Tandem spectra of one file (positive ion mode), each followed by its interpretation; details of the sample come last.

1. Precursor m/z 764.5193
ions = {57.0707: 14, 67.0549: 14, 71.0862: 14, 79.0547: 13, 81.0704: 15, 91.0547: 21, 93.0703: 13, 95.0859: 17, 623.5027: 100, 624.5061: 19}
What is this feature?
The ion is C43H75NO8P+. Likely class: Glycerophospholipids. RT 13.8 min.
Peaks: 57.0707: C4H9+; 67.0549: C5H7+; 71.0862: C5H11+; 79.0547: C6H7+; 81.0704: C6H9+; 91.0547: C7H7+; 93.0703: C7H9+; 95.0859: C7H11+

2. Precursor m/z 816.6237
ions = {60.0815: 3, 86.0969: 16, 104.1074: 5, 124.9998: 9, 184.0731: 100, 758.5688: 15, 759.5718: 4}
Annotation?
Fragments with one fitting formula: 104.1074 C5H14NO+, 86.0969 C5H12N+. Formula: undetermined. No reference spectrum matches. RT 14.0 min.

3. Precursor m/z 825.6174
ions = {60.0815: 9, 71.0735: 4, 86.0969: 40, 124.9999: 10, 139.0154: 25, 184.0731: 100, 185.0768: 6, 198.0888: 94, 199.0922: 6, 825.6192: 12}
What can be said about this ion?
Tentative composition C47H87NO8P+. RT 14.8 min.

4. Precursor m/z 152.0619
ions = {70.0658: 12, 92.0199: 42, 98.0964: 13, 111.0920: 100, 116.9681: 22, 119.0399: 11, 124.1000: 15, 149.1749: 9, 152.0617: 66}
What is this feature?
Formula: undetermined. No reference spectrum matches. RT 15.0 min.

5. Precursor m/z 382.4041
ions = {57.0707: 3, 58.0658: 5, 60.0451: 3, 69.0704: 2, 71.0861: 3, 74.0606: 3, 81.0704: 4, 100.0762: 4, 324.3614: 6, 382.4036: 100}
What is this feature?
The ion is C25H52NO+. A better scan would help confirm this. RT 15.2 min.
Peaks: 57.0707: C4H9+; 58.0658: C3H8N+; 60.0451: C2H6NO+; 69.0704: C5H9+; 71.0861: C5H11+; 74.0606: C3H8NO+; 81.0704: C6H9+; 100.0762: C5H10NO+; 382.4036: C25H52NO+ precursor

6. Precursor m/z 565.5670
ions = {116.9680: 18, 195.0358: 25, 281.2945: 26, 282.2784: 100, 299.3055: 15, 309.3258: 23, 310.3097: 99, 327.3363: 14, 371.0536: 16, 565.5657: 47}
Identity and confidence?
The ion is C36H73N2O2+. RT 15.8 min.

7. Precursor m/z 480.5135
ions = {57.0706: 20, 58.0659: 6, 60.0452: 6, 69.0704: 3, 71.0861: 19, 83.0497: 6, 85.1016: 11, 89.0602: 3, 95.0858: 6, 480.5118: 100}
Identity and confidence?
Fragments with one fitting formula: 95.0858 C7H11+, 89.0602 C4H9O2+, 85.1016 C6H13+, 83.0497 C5H7O+, 71.0861 C5H11+, 69.0704 C5H9+. Formula: undetermined. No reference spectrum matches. RT 16.3 min.

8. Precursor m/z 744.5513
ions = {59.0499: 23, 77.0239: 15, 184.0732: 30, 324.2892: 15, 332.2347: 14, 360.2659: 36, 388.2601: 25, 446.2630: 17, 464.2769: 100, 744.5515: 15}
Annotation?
Fragments with one fitting formula: 77.0239 C2H5O3+. Formula: undetermined. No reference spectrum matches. RT 16.3 min.

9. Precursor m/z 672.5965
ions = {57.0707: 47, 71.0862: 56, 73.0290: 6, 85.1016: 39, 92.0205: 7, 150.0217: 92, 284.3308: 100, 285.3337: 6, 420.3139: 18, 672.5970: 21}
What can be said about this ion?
Fragments with one fitting formula: 85.1016 C6H13+, 73.0290 C3H5O2+, 71.0862 C5H11+. Formula: undetermined. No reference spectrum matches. RT 17.4 min.

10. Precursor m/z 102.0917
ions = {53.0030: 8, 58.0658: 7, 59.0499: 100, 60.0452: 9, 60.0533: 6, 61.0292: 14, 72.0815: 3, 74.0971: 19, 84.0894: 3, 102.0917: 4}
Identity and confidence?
Tentative composition C5H12NO+. RT 17.4 min.
Peaks: 58.0658: C3H8N+ (loss of C2H4O); 59.0499: C3H7O+ (loss of C2H5N); 60.0452: C2H6NO+ (loss of C3H6); 74.0971: C4H12N+ (loss of CO); 102.0917: C5H12NO+ precursor

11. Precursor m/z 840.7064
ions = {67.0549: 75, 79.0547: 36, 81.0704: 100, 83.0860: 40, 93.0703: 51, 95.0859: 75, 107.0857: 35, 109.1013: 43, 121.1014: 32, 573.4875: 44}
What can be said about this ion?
Tentative composition C53H94NO6+. RT 17.5 min.
Peaks: 67.0549: C5H7+; 79.0547: C6H7+; 81.0704: C6H9+; 83.0860: C6H11+; 93.0703: C7H9+; 95.0859: C7H11+; 107.0857: C8H11+; 109.1013: C8H13+; 121.1014: C9H13+; 573.4875: C37H65O4+

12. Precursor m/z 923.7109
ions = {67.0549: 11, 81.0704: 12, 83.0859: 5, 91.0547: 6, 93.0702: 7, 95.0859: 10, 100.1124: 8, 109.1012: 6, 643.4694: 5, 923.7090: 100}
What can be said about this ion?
Tentative composition C59H96NaO6+. RT 17.6 min.
Peaks: 67.0549: C5H7+; 81.0704: C6H9+; 83.0859: C6H11+; 91.0547: C7H7+; 93.0702: C7H9+; 95.0859: C7H11+; 109.1012: C8H13+; 643.4694: C41H64NaO4+; 923.7090: C59H96NaO6+ precursor

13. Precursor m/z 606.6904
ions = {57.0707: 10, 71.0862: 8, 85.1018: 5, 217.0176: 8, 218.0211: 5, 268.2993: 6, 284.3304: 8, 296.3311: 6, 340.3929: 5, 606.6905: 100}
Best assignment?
Ion C42H88N+, likely [M]+ of C42H88N; structure open. RT 17.7 min.

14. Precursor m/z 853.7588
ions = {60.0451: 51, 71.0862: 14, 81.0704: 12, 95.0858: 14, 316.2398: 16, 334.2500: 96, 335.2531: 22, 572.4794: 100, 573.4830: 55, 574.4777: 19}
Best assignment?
Fragments with one fitting formula: 95.0858 C7H11+, 81.0704 C6H9+, 71.0862 C5H11+. Formula: undetermined. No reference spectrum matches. RT 18.5 min.

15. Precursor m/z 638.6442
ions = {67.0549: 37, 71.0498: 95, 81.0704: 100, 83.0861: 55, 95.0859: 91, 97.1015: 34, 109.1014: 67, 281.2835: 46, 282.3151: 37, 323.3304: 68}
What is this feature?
Ranked ion formulas (unconfirmed): C41H84NO3+ 0.74. Top candidate: [M+H]+ of C41H83NO3. Assuming C41H84NO3+: peaks explained: 109.1014 C8H13+, 97.1015 C7H13+, 95.0859 C7H11+, 83.0861 C6H11+, 81.0704 C6H9+, 71.0498 C4H7O+, 67.0549 C5H7+. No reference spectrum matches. RT 18.5 min.

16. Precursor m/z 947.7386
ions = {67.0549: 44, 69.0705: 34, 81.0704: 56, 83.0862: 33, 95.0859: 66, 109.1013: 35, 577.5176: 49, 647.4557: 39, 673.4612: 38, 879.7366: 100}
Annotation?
Fragments with one fitting formula: 109.1013 C8H13+, 95.0859 C7H11+, 83.0862 C6H11+, 81.0704 C6H9+, 69.0705 C5H9+, 67.0549 C5H7+. Formula: undetermined. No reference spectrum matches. RT 18.5 min.

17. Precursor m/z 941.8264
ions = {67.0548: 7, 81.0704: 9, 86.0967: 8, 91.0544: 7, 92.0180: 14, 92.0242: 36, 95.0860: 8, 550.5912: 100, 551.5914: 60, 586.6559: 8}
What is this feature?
The ion is C59H109N2O6+. This ion alone may not settle the call. RT 18.6 min.

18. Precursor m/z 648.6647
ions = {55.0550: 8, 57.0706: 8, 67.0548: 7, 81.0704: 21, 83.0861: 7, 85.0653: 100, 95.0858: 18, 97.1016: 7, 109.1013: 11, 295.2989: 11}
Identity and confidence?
Ranked ion formulas (unconfirmed): C43H86NO2+ 0.81. Assuming C43H86NO2+: fragment formulas: 109.1013 C8H13+, 97.1016 C7H13+, 95.0858 C7H11+, 85.0653 C5H9O+, 83.0861 C6H11+, 81.0704 C6H9+, 67.0548 C5H7+, 57.0706 C4H9+, 55.0550 C4H7+. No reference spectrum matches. RT 18.8 min.

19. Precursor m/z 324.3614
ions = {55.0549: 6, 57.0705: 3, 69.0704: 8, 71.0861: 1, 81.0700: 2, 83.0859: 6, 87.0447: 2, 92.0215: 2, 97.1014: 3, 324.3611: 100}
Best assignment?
Fragments with one fitting formula: 97.1014 C7H13+, 87.0447 C4H7O2+, 83.0859 C6H11+, 81.0700 C6H9+, 71.0861 C5H11+, 69.0704 C5H9+, 57.0705 C4H9+. Formula: undetermined. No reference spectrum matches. RT 18.8 min.

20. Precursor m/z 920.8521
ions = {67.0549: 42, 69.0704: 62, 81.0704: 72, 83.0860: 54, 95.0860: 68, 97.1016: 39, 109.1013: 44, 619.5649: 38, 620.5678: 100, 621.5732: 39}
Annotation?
Tentative composition C58H112NO6+. The selected precursor is its M+2 isotope peak. RT 19.3 min.

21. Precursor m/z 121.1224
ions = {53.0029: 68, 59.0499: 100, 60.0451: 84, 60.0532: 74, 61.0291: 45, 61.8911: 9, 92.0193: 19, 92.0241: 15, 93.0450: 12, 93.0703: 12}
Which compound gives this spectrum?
Formula: undetermined. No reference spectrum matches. RT 19.8 min.

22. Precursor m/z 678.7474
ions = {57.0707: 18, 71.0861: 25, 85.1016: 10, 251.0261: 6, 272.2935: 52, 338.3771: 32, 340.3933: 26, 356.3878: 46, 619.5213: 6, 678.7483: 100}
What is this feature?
Fragments with one fitting formula: 85.1016 C6H13+, 71.0861 C5H11+. Formula: undetermined. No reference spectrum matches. RT 20.4 min.

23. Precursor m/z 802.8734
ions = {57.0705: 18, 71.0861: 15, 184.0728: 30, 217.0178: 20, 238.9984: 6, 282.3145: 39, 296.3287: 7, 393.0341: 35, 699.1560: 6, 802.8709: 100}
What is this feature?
Fragments with one fitting formula: 71.0861 C5H11+, 57.0705 C4H9+. Formula: undetermined. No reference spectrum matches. RT 20.5 min.

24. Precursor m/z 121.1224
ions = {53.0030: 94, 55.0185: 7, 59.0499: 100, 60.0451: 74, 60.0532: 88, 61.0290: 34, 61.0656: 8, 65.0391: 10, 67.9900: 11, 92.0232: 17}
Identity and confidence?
Formula: undetermined. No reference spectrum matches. RT 20.7 min.

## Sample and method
Sample origin: Homo sapiens
Mass spectrometer: Q-Exactive MS
Study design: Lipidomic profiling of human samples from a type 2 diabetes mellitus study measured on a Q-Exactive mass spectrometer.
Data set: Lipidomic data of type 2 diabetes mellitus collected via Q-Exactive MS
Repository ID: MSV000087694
